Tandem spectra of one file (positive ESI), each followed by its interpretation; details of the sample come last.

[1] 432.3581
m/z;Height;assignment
416.3540;4;
415.3492;30;
414.3472;100;C26H44N3O+ loss of H2O
273.2295;6;C18H29N2+ loss of C8H17NO2
112.0790;19;
ID: Best ion formula, uncertain: C26H46N3O2+. Estimated probability 0.82. RT = 5.9 min

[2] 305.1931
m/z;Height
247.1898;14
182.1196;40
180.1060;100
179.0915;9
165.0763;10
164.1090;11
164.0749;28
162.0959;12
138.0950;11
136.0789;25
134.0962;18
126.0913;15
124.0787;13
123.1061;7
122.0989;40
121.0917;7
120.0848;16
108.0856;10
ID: Low-mass fragments fit 134.0962 C9H12N+. RT = 6.1 min

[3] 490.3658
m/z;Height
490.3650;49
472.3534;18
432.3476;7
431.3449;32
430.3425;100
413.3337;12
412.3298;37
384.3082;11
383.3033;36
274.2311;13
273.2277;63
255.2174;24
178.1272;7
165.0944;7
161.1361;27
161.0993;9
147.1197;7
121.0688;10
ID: Mass differences fit H2O to 472.3534, C2H4O2 to 430.3425. RT = 6.1 min

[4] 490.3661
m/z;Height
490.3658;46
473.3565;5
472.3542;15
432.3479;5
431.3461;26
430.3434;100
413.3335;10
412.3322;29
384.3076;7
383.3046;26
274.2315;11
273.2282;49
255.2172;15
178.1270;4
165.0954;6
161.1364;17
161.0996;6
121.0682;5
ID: Mass differences fit H2O to 472.3542, C2H4O2 to 430.3434. RT = 6.1 min

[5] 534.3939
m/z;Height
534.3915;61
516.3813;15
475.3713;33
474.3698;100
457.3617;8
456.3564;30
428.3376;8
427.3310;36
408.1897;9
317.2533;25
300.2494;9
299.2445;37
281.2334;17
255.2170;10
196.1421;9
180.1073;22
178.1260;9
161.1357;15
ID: Mass differences fit H2O to 516.3813, C2H4O2 to 474.3698. RT = 6.2 min

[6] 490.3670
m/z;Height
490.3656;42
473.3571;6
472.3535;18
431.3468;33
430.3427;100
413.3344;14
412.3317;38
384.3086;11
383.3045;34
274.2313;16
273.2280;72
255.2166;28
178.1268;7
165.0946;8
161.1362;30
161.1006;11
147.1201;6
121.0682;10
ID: Mass differences fit H2O to 472.3535, C2H4O2 to 430.3427. RT = 6.2 min

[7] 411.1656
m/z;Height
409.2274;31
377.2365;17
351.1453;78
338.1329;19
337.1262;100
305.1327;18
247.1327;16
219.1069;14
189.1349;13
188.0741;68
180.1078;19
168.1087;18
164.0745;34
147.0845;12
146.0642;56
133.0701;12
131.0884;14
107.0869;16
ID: Mass differences fit C2H4O2 to 351.1453. RT = 6.3 min

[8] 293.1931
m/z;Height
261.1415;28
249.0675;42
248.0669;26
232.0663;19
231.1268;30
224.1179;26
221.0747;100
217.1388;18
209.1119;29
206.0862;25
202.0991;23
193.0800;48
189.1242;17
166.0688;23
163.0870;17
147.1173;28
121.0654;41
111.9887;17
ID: Low-mass fragments fit 147.1173 C11H15+, 121.0654 C8H9O+. RT = 6.4 min

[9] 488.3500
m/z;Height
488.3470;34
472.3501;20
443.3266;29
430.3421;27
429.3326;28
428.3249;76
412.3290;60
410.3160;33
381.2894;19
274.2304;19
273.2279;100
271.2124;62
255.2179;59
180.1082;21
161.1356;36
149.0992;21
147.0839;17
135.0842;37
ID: Mass differences fit CH3NO to 443.3266. RT = 6.4 min

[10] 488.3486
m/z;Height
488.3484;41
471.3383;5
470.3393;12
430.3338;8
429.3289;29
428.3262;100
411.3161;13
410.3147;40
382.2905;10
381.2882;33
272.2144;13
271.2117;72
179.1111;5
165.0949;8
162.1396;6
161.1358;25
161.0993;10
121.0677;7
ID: Mass differences fit H2O to 470.3393, C2H4O2 to 428.3262. RT = 6.5 min

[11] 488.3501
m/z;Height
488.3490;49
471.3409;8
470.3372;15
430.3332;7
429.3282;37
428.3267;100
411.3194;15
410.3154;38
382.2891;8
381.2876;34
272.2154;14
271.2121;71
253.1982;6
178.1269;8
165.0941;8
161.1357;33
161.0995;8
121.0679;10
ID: Mass differences fit H2O to 470.3372, C2H4O2 to 428.3267. RT = 6.5 min

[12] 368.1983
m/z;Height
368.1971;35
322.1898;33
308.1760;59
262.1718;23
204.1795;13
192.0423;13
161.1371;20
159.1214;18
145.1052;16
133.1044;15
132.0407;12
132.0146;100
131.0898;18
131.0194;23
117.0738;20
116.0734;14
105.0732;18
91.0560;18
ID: Mass differences fit C2H4O2 to 308.1760. RT = 6.6 min

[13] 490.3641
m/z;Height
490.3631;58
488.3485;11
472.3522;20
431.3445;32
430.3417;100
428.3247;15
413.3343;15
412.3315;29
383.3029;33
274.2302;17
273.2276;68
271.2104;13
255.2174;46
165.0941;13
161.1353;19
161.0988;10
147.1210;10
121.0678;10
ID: Mass differences fit H2O to 472.3522, C2H4O2 to 430.3417. RT = 6.6 min

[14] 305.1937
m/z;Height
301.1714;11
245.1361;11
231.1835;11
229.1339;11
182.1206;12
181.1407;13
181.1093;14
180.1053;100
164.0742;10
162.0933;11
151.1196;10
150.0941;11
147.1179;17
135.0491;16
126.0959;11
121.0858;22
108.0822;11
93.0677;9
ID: Low-mass fragments fit 121.0858 C5H13O3+. RT = 6.6 min

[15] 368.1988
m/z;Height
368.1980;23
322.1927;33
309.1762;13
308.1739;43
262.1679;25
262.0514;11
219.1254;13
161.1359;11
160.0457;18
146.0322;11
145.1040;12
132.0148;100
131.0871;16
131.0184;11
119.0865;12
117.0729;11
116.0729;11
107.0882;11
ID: Mass differences fit CH2O2 to 322.1927. Low-mass fragments fit 119.0865 C9H11+. RT = 6.7 min

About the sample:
Listed for the study as a whole: Homo sapiens, Rattus norvegicus
MS platform: maXis
Preparation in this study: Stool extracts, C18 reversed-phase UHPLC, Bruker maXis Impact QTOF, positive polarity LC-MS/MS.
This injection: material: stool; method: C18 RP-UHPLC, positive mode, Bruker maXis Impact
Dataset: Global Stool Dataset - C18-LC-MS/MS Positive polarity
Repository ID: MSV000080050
